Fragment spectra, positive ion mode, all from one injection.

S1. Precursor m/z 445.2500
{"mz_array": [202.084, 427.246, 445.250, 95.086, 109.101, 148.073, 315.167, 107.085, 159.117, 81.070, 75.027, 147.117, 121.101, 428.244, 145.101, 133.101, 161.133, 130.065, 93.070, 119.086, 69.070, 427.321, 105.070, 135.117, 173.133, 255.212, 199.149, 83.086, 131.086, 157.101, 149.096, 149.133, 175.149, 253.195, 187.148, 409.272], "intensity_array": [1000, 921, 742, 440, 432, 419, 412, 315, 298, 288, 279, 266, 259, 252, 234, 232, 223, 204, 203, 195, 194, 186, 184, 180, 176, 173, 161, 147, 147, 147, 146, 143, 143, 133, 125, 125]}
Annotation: Precursor loses HCl to 409.272. Low-mass fragments fit 173.133 C13H17+, 161.133 C12H17+, 159.117 C12H15+, 157.101 C12H13+, 149.133 C11H17+, 147.117 C11H15+, 145.101 C11H13+, 135.117 C10H15+, 133.101 C10H13+, 131.086 C10H11+, 130.065 C9H8N+, 121.101 C9H13+, 119.086 C9H11+, 109.101 C8H13+, 107.085 C8H11+, 105.070 C8H9+, 95.086 C7H11+, 93.070 C7H9+, 83.086 C6H11+, 81.070 C6H9+, 69.070 C5H9+. Retention time: 4.2 min.

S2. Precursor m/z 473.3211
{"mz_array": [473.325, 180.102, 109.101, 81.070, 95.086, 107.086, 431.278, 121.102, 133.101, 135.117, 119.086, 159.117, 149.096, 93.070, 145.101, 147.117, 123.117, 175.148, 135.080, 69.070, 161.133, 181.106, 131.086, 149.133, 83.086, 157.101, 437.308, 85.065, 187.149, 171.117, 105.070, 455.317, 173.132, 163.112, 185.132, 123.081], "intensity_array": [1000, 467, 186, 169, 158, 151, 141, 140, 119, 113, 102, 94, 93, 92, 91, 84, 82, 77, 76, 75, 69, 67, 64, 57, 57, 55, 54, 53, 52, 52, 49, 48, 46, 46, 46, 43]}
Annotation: Likely formula C27H46O5 ([M+Na]+, ion C27H46NaO5+). Retention time: 4.1 min.
Ranked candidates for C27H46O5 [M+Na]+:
- CC(C)OC(=O)CCC(C)C1CCC2C3C(O)C(O)C4CC(O)CCC4(C)C3CCC12C: 0.14
- CCCOC(=O)CCC(C)C1CCC2C3C(O)CC4CC(O)CCC4(C)C3CC(O)C12C: 0.03
- something else: 0.83
Peak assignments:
- 69.070: C5H9+
- 81.070: C6H9+
- 83.086: C6H11+
- 85.065: C5H9O+
- 93.070: C7H9+
- 95.086: C7H11+
- 105.070: C8H9+
- 107.086: C8H11+
- 109.101: C8H13+
- 119.086: C9H11+
- 121.102: C9H13+
- 123.081: C8H11O+
- 123.117: C9H15+
- 131.086: C10H11+
- 133.101: C10H13+
- 135.080: C9H11O+
- 135.117: C10H15+
- 145.101: C11H13+
- 147.117: C11H15+
- 149.096: C10H13O+
- 149.133: C11H17+
- 157.101: C12H13+
- 159.117: C12H15+
- 161.133: C12H17+
- 163.112: C11H15O+
- 171.117: C13H15+
- 173.132: C13H17+
- 175.148: C13H19+
- 185.132: C14H17+
- 187.149: C14H19+
- 431.278: C24H40NaO5+ (C3H6 lost)
- 473.325: C27H46NaO5+ precursor

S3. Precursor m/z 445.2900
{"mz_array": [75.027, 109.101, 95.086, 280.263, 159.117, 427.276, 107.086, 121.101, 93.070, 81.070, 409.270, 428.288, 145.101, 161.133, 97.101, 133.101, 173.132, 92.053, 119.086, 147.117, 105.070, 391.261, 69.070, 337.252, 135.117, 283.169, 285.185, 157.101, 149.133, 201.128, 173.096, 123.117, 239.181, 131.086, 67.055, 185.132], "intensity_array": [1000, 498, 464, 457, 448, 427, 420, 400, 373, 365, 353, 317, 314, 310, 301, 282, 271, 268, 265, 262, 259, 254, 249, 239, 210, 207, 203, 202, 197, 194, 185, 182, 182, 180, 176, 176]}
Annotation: Precursor loses 2 H2O to 409.270. Low-mass fragments fit 173.132 C13H17+, 161.133 C12H17+, 159.117 C12H15+, 157.101 C12H13+, 149.133 C11H17+, 147.117 C11H15+, 145.101 C11H13+, 135.117 C10H15+, 133.101 C10H13+, 131.086 C10H11+, 123.117 C9H15+, 121.101 C9H13+, 119.086 C9H11+, 109.101 C8H13+, 107.086 C8H11+, 105.070 C8H9+, 97.101 C7H13+, 95.086 C7H11+, 93.070 C7H9+, 81.070 C6H9+, 69.070 C5H9+, 67.055 C5H7+. Retention time: 4.1 min.

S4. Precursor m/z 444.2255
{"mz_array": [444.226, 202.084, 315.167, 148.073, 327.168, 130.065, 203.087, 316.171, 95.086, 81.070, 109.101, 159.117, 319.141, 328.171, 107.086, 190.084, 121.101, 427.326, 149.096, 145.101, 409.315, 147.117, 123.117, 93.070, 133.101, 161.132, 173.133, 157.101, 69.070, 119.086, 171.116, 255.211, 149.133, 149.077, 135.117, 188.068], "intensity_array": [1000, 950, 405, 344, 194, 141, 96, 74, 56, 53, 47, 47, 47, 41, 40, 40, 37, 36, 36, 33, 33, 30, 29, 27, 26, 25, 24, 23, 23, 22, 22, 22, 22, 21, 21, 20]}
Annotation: Ion formula probably C25H31N3NaO3+. This scan alone may not settle the call. Retention time: 4.2 min.
Peak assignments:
- 81.070: C6H9+
- 95.086: C7H11+
- 107.086: C8H11+
- 109.101: C8H13+
- 130.065: C9H8N+
- 148.073: C7H11NNaO+
- 159.117: C12H15+
- 190.084: C9H13NNaO2+
- 202.084: C10H13NNaO2+
- 315.167: C16H24N2NaO3+
- 319.141: C18H20N2NaO2+
- 327.168: C17H24N2NaO3+
- 444.226: C25H31N3NaO3+ precursor

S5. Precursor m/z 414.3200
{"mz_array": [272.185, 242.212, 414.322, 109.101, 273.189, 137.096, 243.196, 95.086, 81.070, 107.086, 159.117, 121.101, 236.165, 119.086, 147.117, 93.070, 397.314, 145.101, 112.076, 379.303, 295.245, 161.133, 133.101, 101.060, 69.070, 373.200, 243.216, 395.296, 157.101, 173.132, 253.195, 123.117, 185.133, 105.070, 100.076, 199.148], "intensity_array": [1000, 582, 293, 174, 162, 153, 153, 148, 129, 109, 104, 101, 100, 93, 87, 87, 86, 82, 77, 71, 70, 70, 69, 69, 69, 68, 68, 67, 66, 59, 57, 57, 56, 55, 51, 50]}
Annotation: Ion formula probably C23H44NO5+. The call may need more than this one scan. Retention time: 4.1 min.
Peak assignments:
- 69.070: C5H9+
- 81.070: C6H9+
- 93.070: C7H9+
- 95.086: C7H11+
- 100.076: C5H10NO+
- 101.060: C5H9O2+
- 105.070: C8H9+
- 107.086: C8H11+
- 109.101: C8H13+
- 112.076: C6H10NO+
- 119.086: C9H11+
- 121.101: C9H13+
- 123.117: C9H15+
- 133.101: C10H13+
- 137.096: C9H13O+
- 145.101: C11H13+
- 147.117: C11H15+
- 157.101: C12H13+
- 159.117: C12H15+
- 161.133: C12H17+
- 173.132: C13H17+
- 185.133: C14H17+
- 199.148: C15H19+
- 242.212: C14H28NO2+
- 243.196: C14H27O3+
- 272.185: C14H26NO4+
- 414.322: C23H44NO5+ precursor

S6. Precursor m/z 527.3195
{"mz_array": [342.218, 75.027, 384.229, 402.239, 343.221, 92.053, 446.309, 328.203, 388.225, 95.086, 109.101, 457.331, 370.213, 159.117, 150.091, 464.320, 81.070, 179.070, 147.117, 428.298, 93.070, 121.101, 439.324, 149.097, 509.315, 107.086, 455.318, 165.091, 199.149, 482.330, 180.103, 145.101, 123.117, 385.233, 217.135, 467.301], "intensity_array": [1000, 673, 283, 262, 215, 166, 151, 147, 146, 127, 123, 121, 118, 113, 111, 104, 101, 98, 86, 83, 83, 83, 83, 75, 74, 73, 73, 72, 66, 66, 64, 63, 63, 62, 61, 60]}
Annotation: Low-mass fragments fit 159.117 C12H15+, 147.117 C11H15+, 145.101 C11H13+, 123.117 C9H15+, 121.101 C9H13+, 109.101 C8H13+, 107.086 C8H11+, 95.086 C7H11+, 93.070 C7H9+, 81.070 C6H9+. Retention time: 4.1 min.

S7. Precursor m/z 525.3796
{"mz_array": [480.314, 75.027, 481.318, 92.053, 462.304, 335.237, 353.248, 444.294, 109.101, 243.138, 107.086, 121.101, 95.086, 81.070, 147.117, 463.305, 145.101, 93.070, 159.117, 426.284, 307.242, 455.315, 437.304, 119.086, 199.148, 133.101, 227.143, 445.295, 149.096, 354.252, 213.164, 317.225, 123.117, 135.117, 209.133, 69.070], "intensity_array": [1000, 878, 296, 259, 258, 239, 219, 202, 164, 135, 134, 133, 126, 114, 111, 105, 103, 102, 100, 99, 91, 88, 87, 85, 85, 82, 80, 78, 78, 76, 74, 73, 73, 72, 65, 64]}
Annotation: Ion formula probably C30H53O7+. Another ion of the same compound would help confirm this. Some main peaks are unassigned, so the spectrum may be mixed. Retention time: 4.2 min.

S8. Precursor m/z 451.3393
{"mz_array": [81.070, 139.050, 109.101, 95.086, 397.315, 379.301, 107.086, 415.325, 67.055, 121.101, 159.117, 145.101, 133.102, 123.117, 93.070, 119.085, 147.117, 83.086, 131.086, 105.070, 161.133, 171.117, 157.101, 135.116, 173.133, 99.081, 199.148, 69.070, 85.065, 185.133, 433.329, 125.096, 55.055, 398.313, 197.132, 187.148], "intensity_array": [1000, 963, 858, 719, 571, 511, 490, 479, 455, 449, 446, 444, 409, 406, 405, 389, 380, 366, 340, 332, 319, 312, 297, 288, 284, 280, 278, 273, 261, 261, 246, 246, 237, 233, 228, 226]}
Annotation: Composition C27H47O5+; not identified further. This scan alone may not settle the call. Retention time: 4.1 min.
Peak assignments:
- 55.055: C4H7+
- 67.055: C5H7+
- 69.070: C5H9+
- 81.070: C6H9+
- 83.086: C6H11+
- 85.065: C5H9O+
- 93.070: C7H9+
- 95.086: C7H11+
- 99.081: C6H11O+
- 105.070: C8H9+
- 107.086: C8H11+
- 109.101: C8H13+
- 119.085: C9H11+
- 121.101: C9H13+
- 123.117: C9H15+
- 125.096: C8H13O+
- 131.086: C10H11+
- 133.102: C10H13+
- 135.116: C10H15+
- 145.101: C11H13+
- 147.117: C11H15+
- 157.101: C12H13+
- 159.117: C12H15+
- 161.133: C12H17+
- 171.117: C13H15+
- 173.133: C13H17+
- 185.133: C14H17+
- 187.148: C14H19+
- 197.132: C15H17+
- 199.148: C15H19+
- 379.301: C27H39O+ (H8O4 lost)
- 433.329: C27H45O4+ (H2O lost)

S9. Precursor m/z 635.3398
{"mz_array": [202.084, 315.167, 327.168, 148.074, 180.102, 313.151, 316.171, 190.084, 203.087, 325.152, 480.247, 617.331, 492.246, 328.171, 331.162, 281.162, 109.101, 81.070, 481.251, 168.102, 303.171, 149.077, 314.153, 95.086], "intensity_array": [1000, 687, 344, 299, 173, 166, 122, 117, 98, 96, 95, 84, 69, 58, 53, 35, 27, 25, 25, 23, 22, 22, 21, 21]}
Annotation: Ion formula probably C33H48N4NaO7+. Retention time: 4.1 min.
Peak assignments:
- 148.074: C7H11NNaO+
- 180.102: C10H14NO2+
- 190.084: C9H13NNaO2+
- 492.246: C26H35N3NaO5+
- 617.331: C33H46N4NaO6+ (H2O lost)

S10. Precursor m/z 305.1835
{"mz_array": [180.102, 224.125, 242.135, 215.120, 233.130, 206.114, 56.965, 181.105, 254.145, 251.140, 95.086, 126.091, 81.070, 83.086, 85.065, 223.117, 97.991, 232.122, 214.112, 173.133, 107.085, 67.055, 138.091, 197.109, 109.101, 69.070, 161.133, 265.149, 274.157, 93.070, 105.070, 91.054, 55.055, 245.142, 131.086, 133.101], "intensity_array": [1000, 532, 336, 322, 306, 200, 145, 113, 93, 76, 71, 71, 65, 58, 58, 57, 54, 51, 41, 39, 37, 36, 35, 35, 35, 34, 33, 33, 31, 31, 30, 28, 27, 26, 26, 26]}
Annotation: Low-mass fragments fit 95.086 C7H11+, 83.086 C6H11+, 81.070 C6H9+. Retention time: 4.1 min.

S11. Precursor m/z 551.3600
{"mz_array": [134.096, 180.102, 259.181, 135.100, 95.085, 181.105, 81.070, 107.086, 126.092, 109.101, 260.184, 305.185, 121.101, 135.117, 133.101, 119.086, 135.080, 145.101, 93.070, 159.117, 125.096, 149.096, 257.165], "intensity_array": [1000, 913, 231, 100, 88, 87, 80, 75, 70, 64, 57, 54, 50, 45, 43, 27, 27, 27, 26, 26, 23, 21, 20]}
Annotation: Low-mass fragments fit 134.096 C9H12N+, 121.101 C9H13+, 109.101 C8H13+, 107.086 C8H11+, 95.085 C7H11+, 81.070 C6H9+. Retention time: 4.2 min.

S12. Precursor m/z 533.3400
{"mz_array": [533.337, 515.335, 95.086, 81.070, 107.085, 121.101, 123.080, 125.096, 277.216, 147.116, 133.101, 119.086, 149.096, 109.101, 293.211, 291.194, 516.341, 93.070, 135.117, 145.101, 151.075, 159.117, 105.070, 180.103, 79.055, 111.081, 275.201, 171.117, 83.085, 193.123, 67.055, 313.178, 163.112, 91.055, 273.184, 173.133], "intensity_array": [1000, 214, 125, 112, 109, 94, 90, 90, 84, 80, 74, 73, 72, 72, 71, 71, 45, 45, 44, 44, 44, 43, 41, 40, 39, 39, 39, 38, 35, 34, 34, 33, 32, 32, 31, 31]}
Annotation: Low-mass fragments fit 173.133 C13H17+, 171.117 C13H15+, 159.117 C12H15+, 147.116 C11H15+, 145.101 C11H13+, 135.117 C10H15+, 133.101 C10H13+, 121.101 C9H13+, 119.086 C9H11+, 109.101 C8H13+, 107.085 C8H11+, 105.070 C8H9+, 95.086 C7H11+, 93.070 C7H9+, 91.055 C7H7+, 83.085 C6H11+, 81.070 C6H9+, 79.055 C6H7+, 67.055 C5H7+. Retention time: 4.2 min.

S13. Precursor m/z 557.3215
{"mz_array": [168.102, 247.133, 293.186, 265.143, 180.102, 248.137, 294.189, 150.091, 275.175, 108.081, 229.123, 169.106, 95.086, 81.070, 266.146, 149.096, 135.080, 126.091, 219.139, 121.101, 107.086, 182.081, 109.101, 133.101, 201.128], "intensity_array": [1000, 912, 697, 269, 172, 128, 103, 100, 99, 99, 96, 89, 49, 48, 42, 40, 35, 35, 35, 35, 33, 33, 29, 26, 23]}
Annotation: Low-mass fragments fit 108.081 C7H10N+. Tentative formulas, best first: C31H45N2O7+, score 0.11. Retention time: 4.2 min.

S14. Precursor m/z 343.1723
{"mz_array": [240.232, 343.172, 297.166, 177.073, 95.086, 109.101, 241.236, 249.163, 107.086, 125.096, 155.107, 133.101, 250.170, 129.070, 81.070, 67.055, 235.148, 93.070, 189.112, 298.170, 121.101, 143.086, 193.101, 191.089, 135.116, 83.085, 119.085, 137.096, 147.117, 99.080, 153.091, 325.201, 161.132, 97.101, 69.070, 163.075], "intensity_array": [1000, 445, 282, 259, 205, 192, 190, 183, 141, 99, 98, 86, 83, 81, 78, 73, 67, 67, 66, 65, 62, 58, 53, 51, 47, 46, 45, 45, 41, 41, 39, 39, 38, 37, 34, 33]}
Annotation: Precursor loses CH2O2 to 297.166. Low-mass fragments fit 143.086 C11H11+, 133.101 C10H13+, 129.070 C10H9+, 121.101 C9H13+, 109.101 C8H13+, 107.086 C8H11+, 95.086 C7H11+, 93.070 C7H9+, 81.070 C6H9+, 67.055 C5H7+. Retention time: 4.2 min.

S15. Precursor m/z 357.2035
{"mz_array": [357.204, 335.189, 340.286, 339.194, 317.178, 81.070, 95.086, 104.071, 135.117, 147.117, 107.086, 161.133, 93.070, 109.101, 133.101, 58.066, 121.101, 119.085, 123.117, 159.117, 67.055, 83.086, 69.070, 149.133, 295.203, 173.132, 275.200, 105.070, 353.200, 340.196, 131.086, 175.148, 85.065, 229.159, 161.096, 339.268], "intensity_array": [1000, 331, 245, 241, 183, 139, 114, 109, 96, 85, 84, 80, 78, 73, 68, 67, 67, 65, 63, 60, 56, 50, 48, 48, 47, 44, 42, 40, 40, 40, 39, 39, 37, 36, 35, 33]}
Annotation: Likely formula C20H30O4 ([M+Na]+, ion C20H30NaO4+). Retention time: 4.2 min.
Peak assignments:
- 67.055: C5H7+
- 69.070: C5H9+
- 81.070: C6H9+
- 83.086: C6H11+
- 85.065: C5H9O+
- 93.070: C7H9+
- 95.086: C7H11+
- 105.070: C8H9+
- 107.086: C8H11+
- 109.101: C8H13+
- 119.085: C9H11+
- 121.101: C9H13+
- 123.117: C9H15+
- 131.086: C10H11+
- 133.101: C10H13+
- 135.117: C10H15+
- 147.117: C11H15+
- 149.133: C11H17+
- 159.117: C12H15+
- 161.096: C11H13O+
- 161.133: C12H17+
- 173.132: C13H17+
- 175.148: C13H19+
- 229.159: C16H21O+
- 295.203: C19H28NaO+ (CH2O3 lost)
- 339.194: C20H28NaO3+ (H2O lost)
- 357.204: C20H30NaO4+ precursor

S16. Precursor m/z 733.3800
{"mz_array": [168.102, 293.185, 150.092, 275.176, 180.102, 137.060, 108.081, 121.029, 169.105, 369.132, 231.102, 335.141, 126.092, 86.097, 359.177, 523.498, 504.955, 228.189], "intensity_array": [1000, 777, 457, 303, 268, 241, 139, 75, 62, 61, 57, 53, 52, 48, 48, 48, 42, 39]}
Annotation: Low-mass fragments fit 126.092 C7H12NO+, 108.081 C7H10N+. Retention time: 4.1 min.

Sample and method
Organism: Rattus norvegicus
Acquired on: Q Exactive
Preparation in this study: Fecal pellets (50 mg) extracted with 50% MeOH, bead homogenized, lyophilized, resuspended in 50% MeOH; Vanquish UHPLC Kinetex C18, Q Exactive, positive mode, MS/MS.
Material: feces
Data set: ONR RatStudy
Accession: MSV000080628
